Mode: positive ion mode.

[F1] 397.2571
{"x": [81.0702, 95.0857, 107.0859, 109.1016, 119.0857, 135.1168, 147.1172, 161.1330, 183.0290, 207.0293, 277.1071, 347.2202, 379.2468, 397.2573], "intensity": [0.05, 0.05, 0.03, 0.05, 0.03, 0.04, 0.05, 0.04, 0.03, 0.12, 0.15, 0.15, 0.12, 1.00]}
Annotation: Ion formula probably C22H37O6+. A better scan would help confirm this. Retention time: 11.5 min.

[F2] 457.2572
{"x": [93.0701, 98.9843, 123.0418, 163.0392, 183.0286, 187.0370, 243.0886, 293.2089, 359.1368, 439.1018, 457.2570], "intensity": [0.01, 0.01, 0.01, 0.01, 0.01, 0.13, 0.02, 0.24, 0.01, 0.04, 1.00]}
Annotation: Ion formula probably C25H38NaO6+. Retention time: 11.5 min.
Structure candidates for C25H38O6 [M+Na]+, most likely first: CCCCCCCCCCOC(=O)CC1CC(O)CC2(CCC3(C=CC(=O)C=C3)O2)O1 (0.11); none of these (0.89)
Annotated peaks: 457.2570 C25H38NaO6+ (precursor); 293.2089 C16H30NaO3+; 187.0370 C9H8NaO3+; 123.0418 C5H8NaO2+

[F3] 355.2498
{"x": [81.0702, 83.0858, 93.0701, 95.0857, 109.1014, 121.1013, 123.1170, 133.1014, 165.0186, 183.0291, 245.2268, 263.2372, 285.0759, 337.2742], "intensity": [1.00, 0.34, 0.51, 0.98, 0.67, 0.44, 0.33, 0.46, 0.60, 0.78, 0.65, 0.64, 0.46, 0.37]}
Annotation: Ion C20H35O5+, likely [M+H]+ of C20H34O5; structure open. Retention time: 11.6 min.
Annotated peaks: 263.2372 C18H31O+ loss of C2H4O4; 245.2268 C18H29+; 133.1014 C10H13+; 123.1170 C9H15+; 121.1013 C9H13+; 109.1014 C8H13+; 95.0857 C7H11+; 93.0701 C7H9+; 83.0858 C6H11+; 81.0702 C6H9+

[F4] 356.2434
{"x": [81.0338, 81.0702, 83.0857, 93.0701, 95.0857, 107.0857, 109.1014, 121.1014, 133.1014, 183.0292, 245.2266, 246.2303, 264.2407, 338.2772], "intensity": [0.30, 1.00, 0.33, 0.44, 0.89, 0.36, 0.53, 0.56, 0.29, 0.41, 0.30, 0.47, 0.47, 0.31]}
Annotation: Ion formula probably C19H34NO5+. Retention time: 11.6 min.
Annotated peaks: 245.2266 C18H29+; 183.0292 C8H7O5+; 133.1014 C10H13+; 121.1014 C9H13+; 109.1014 C8H13+; 107.0857 C8H11+; 95.0857 C7H11+; 93.0701 C7H9+; 83.0857 C6H11+; 81.0702 C6H9+; 81.0338 C5H5O+

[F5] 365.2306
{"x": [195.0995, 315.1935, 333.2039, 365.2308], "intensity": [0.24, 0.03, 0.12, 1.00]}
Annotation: Ion formula probably C19H34NaO5+. Retention time: 11.6 min.
Annotated peaks: 365.2308 C19H34NaO5+ (precursor); 333.2039 C18H30NaO4+ loss of CH4O; 195.0995 C9H16NaO3+

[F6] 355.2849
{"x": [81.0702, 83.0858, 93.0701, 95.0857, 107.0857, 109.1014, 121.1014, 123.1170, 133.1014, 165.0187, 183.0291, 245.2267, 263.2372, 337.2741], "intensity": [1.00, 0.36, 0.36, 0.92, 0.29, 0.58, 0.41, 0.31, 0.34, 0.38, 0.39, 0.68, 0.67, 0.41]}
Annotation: Ion C21H39O4+, likely [M+H]+ of C21H38O4; structure open. Retention time: 11.6 min.
Annotated peaks: 337.2741 C21H37O3+ loss of H2O; 263.2372 C18H31O+ loss of C3H8O3; 245.2267 C18H29+; 133.1014 C10H13+; 123.1170 C9H15+; 121.1014 C9H13+; 109.1014 C8H13+; 107.0857 C8H11+; 95.0857 C7H11+; 93.0701 C7H9+; 83.0858 C6H11+; 81.0702 C6H9+

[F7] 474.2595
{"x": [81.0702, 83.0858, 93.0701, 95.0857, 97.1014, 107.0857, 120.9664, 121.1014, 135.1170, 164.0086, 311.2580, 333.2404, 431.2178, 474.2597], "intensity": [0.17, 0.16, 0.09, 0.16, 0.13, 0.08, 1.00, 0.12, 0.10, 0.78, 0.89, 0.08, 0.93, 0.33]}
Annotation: Ion formula C21H42NNaO7P+; adduct and structure open. Likely class: Glycerophospholipids. Retention time: 11.6 min.
Annotated peaks: 474.2597 C21H42NNaO7P+ (precursor); 431.2178 C19H37NaO7P+ loss of C2H5N; 333.2404 C19H34NaO3+; 311.2580 C19H35O3+; 164.0086 C2H8NNaO4P+; 135.1170 C10H15+; 121.1014 C9H13+; 107.0857 C8H11+; 97.1014 C7H13+; 95.0857 C7H11+; 93.0701 C7H9+; 83.0858 C6H11+; 81.0702 C6H9+

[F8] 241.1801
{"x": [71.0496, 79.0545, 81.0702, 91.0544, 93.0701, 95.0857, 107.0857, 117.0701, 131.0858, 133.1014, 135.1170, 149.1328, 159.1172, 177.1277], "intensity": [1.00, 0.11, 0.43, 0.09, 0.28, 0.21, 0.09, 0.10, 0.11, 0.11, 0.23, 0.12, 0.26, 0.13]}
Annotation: Ion C14H25O3+, likely [M+H]+ of C14H24O3; structure open. Retention time: 11.6 min.
Structure candidates for C14H24O3 [M+H]+, most likely first: methyl 12-methoxydodeca-9,11-dienoate, COC=CC=CCCCCCCCC(=O)OC (0.21); none of these (0.79)
Annotated peaks: 177.1277 C12H17O+ loss of C2H8O2; 159.1172 C12H15+ loss of C2H10O3; 149.1328 C11H17+ loss of C3H8O3; 135.1170 C10H15+; 131.0858 C10H11+; 117.0701 C9H9+; 107.0857 C8H11+; 95.0857 C7H11+; 93.0701 C7H9+; 91.0544 C7H7+; 81.0702 C6H9+; 79.0545 C6H7+; 71.0496 C4H7O+

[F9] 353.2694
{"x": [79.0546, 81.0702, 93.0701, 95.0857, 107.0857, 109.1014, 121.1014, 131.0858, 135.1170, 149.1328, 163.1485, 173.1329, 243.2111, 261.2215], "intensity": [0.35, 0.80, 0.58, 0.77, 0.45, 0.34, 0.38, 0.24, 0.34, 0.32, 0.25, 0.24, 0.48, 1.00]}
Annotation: A weak lead: MG 18:3, C21H36O4, [M+H]+. Retention time: 11.6 min.
Annotated peaks: 261.2215 C18H29O+ loss of C3H8O3; 243.2111 C18H27+; 173.1329 C13H17+; 163.1485 C12H19+; 149.1328 C11H17+; 135.1170 C10H15+; 131.0858 C10H11+; 121.1014 C9H13+; 109.1014 C8H13+; 107.0857 C8H11+; 95.0857 C7H11+; 93.0701 C7H9+; 81.0702 C6H9+; 79.0546 C6H7+

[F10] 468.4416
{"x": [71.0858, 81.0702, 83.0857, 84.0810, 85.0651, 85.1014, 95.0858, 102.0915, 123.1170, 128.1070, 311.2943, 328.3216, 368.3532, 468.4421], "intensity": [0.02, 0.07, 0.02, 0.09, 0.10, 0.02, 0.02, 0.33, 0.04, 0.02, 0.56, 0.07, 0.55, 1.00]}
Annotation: Likely CCCCCCCCCCCCCCCCCC(=O)OCCN1C(C)(C)CC(O)CC1(C)C or a close isomer (C29H57NO3, [M+H]+). Likely class: Fatty Acyls. Retention time: 11.7 min.
Structure candidates for C29H57NO3 [M+H]+, most likely first: CCCCCCCCCCCCCCCCCC(=O)OCCN1C(C)(C)CC(O)CC1(C)C (0.71); none of these (0.29)
Annotated peaks: 468.4421 C29H58NO3+ (precursor); 368.3532 C23H46NO2+; 328.3216 C20H42NO2+; 311.2943 C20H39O2+; 123.1170 C9H15+; 102.0915 C5H12NO+; 95.0858 C7H11+; 85.0651 C5H9O+; 84.0810 C5H10N+; 83.0857 C6H11+; 81.0702 C6H9+; 71.0858 C5H11+

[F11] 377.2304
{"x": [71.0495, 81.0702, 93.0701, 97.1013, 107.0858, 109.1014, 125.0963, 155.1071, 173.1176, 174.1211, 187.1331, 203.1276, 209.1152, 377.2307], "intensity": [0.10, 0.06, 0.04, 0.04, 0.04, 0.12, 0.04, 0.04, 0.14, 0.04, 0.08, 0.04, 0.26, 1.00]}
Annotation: Ion C20H34NaO5+, likely [M+Na]+ of C20H34O5; structure open. Another ion of the same compound would help confirm this. Retention time: 11.7 min.
Annotated peaks: 377.2307 C20H34NaO5+ (precursor); 209.1152 C10H18NaO3+; 203.1276 C10H19O4+; 187.1331 C10H19O3+; 173.1176 C9H17O3+; 155.1071 C9H15O2+; 125.0963 C8H13O+; 109.1014 C8H13+; 107.0858 C8H11+; 97.1013 C7H13+; 93.0701 C7H9+; 81.0702 C6H9+; 71.0495 C4H7O+

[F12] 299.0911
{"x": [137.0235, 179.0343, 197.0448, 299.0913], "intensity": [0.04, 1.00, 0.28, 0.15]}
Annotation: Ion formula probably C17H15O5+. Retention time: 11.7 min.
Annotated peaks: 299.0913 C17H15O5+ (precursor); 197.0448 C9H9O5+; 179.0343 C9H7O4+; 137.0235 C7H5O3+

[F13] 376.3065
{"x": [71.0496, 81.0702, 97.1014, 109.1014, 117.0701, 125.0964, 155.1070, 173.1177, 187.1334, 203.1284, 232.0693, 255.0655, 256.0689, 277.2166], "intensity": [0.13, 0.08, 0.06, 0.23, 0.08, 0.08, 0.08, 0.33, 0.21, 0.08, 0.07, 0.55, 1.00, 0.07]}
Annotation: Ion C20H42NO5+, likely [M+NH4]+ of C20H38O5; structure open. Much of the strong signal is not assigned to this ion. Retention time: 11.8 min.

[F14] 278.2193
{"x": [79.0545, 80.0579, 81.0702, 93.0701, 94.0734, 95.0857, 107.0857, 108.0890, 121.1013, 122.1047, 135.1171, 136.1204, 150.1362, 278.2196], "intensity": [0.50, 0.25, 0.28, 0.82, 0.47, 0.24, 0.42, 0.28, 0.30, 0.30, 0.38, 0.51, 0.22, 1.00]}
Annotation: Ion formula C18H29O2+; adduct and structure open. Likely class: Fatty Acyls. The selected precursor is its M+1 isotope peak. Retention time: 11.8 min.

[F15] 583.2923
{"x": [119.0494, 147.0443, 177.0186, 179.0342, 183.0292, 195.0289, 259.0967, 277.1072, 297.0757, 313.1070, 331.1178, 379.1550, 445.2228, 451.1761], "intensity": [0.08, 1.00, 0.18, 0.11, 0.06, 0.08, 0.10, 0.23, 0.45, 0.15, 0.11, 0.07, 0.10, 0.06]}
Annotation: Ion formula probably C33H43O9+. Retention time: 11.8 min.
Annotated peaks: 451.1761 C26H27O7+; 445.2228 C25H33O7+; 379.1550 C23H23O5+; 331.1178 C18H19O6+; 313.1070 C18H17O5+; 297.0757 C17H13O5+; 277.1072 C15H17O5+; 259.0967 C15H15O4+; 195.0289 C9H7O5+; 183.0292 C8H7O5+; 179.0342 C9H7O4+; 177.0186 C9H5O4+; 147.0443 C9H7O2+; 119.0494 C8H7O+

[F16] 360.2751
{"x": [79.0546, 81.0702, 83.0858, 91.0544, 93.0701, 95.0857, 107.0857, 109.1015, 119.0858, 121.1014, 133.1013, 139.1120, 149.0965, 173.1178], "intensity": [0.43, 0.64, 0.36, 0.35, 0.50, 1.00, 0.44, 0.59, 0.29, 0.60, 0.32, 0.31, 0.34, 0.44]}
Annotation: A weak lead: FA 18:2;O3 methyl ester, C19H34O5, [M+NH4]+. Retention time: 11.9 min.
Annotated peaks: 173.1178 C9H17O3+; 149.0965 C10H13O+; 139.1120 C9H15O+; 133.1013 C10H13+; 121.1014 C9H13+; 119.0858 C9H11+; 109.1015 C8H13+; 107.0857 C8H11+; 95.0857 C7H11+; 93.0701 C7H9+; 91.0544 C7H7+; 83.0858 C6H11+; 81.0702 C6H9+; 79.0546 C6H7+

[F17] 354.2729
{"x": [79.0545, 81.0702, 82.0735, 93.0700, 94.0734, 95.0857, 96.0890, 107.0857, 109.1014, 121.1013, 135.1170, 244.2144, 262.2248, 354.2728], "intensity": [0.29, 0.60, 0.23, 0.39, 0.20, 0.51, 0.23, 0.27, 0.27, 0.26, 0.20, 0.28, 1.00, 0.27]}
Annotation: Ion formula C21H37O4+; adduct and structure open. The selected precursor is its M+1 isotope peak. Retention time: 11.9 min.

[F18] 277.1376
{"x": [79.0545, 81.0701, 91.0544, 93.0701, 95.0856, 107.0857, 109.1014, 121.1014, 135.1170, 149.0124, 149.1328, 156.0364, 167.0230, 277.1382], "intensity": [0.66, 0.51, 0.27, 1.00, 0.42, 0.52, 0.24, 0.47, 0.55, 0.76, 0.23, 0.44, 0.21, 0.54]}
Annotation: Fragments with one fitting formula: 149.1328 C11H17+, 135.1170 C10H15+, 121.1014 C9H13+, 109.1014 C8H13+, 107.0857 C8H11+, 95.0856 C7H11+, 93.0701 C7H9+, 91.0544 C7H7+, 81.0701 C6H9+, 79.0545 C6H7+. No confident formula. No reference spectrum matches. Retention time: 11.9 min.

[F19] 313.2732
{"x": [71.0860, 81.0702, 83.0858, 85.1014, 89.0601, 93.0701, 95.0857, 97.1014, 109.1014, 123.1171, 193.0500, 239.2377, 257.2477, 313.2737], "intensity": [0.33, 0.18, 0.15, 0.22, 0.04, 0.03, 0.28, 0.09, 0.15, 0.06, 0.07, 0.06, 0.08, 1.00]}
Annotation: Likely the lipid MG 16:0 (C19H38O4, [M+H-H2O]+). Retention time: 12.0 min.
Annotated peaks: 313.2737 C19H37O3+ (precursor); 257.2477 C16H33O2+ loss of C3H4O; 239.2377 C16H31O+ loss of C3H6O2; 123.1171 C9H15+; 109.1014 C8H13+; 97.1014 C7H13+; 95.0857 C7H11+; 93.0701 C7H9+; 85.1014 C6H13+; 83.0858 C6H11+; 81.0702 C6H9+; 71.0860 C5H11+

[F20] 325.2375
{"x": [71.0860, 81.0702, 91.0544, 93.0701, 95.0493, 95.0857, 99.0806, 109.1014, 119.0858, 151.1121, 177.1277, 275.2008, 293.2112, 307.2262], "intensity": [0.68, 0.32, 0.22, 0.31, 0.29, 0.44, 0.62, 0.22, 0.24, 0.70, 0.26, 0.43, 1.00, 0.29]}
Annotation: A weak lead: FA 18:3;O2 methyl ester, C19H32O4, [M+H]+. Retention time: 12.0 min.
Annotated peaks: 307.2262 C19H31O3+ loss of H2O; 293.2112 C18H29O3+ loss of CH4O; 275.2008 C18H27O2+ loss of CH6O2; 177.1277 C12H17O+; 151.1121 C10H15O+; 119.0858 C9H11+; 109.1014 C8H13+; 99.0806 C6H11O+; 95.0857 C7H11+; 95.0493 C6H7O+; 93.0701 C7H9+; 91.0544 C7H7+; 81.0702 C6H9+; 71.0860 C5H11+

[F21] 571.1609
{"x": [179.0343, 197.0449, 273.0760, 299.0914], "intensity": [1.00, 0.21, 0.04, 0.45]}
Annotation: Ion formula probably C32H27O10+. Retention time: 12.0 min.
Annotated peaks: 299.0914 C17H15O5+; 197.0449 C9H9O5+; 179.0343 C9H7O4+

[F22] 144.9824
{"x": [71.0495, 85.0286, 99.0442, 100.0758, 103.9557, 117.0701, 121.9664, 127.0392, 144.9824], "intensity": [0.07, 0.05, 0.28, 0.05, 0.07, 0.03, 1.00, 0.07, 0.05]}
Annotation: Reads as inorganic or metal-containing ion. A better scan would help confirm this. Retention time: 12.0 min.

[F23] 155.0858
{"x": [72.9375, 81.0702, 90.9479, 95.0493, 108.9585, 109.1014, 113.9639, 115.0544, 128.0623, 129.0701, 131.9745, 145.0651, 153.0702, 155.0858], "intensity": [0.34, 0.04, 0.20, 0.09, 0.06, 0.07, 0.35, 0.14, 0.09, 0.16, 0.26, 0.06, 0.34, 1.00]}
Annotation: Ion formula C12H11+; adduct and structure open. May be an in-source fragment. Retention time: 12.1 min.

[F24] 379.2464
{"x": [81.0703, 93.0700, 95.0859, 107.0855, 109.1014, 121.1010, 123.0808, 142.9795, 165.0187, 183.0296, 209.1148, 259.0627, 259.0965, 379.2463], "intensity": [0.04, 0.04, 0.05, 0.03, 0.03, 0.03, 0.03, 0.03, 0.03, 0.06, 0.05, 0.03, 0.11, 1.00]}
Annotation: Ion C20H36NaO5+, likely [M+Na]+ of C20H36O5; structure open. A better scan would help confirm this. Retention time: 12.1 min.
Annotated peaks: 379.2463 C20H36NaO5+ (precursor); 209.1148 C10H18NaO3+; 123.0808 C8H11O+; 121.1010 C9H13+; 109.1014 C8H13+; 107.0855 C8H11+; 95.0859 C7H11+; 93.0700 C7H9+; 81.0703 C6H9+

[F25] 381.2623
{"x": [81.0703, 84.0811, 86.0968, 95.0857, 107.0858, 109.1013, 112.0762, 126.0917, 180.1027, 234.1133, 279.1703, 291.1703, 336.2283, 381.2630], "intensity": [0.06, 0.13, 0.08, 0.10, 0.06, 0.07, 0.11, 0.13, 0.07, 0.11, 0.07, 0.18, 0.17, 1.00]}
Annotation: Fragments with one fitting formula: 126.0917 C7H12NO+, 112.0762 C6H10NO+, 109.1013 C8H13+, 107.0858 C8H11+, 95.0857 C7H11+, 86.0968 C5H12N+, 84.0811 C5H10N+, 81.0703 C6H9+. No confident formula. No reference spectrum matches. Retention time: 12.2 min.

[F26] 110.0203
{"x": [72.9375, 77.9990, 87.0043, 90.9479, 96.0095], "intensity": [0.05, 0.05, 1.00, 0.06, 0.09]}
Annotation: Likely magnesium adduct ion: MgC2H4N3O+. Retention time: 12.2 min.

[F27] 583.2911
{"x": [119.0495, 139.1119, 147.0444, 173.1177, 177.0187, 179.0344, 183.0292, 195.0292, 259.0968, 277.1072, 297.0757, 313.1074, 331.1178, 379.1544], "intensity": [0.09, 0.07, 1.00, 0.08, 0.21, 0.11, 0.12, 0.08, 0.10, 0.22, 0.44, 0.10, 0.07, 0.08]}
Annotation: Ion formula probably C33H43O9+. Retention time: 12.2 min.
Annotated peaks: 379.1544 C23H23O5+; 331.1178 C18H19O6+; 313.1074 C18H17O5+; 297.0757 C17H13O5+; 277.1072 C15H17O5+; 259.0968 C15H15O4+; 195.0292 C9H7O5+; 183.0292 C8H7O5+; 179.0344 C9H7O4+; 177.0187 C9H5O4+; 173.1177 C9H17O3+; 147.0444 C9H7O2+; 139.1119 C9H15O+; 119.0495 C8H7O+

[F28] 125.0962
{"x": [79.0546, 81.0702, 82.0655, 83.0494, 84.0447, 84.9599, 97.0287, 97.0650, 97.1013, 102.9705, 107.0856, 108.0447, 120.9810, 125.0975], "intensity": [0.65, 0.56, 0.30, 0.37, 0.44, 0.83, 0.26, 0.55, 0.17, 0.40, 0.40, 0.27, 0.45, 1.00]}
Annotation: Ion C8H13O+, likely [M+H]+ of C8H12O; structure open. Retention time: 12.3 min.

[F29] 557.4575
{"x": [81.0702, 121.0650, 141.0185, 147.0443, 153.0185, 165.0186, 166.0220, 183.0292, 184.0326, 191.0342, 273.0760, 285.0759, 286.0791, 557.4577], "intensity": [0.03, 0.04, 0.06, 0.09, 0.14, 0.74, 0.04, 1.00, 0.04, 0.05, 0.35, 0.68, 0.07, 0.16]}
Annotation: Ion formula C36H61O4+; adduct and structure open. A better scan would help confirm this. Much of the strong signal is not assigned to this ion. Retention time: 12.3 min.

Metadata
Organism or sample type: Solanum lycopersicum
MS platform: Q Exactive
Method: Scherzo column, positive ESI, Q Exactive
Extract: methanol-water (1:1)
Material: Core
Dataset: Tomato Endophyte Positive Mode
Keywords: Tomato, Endophyte
Accession: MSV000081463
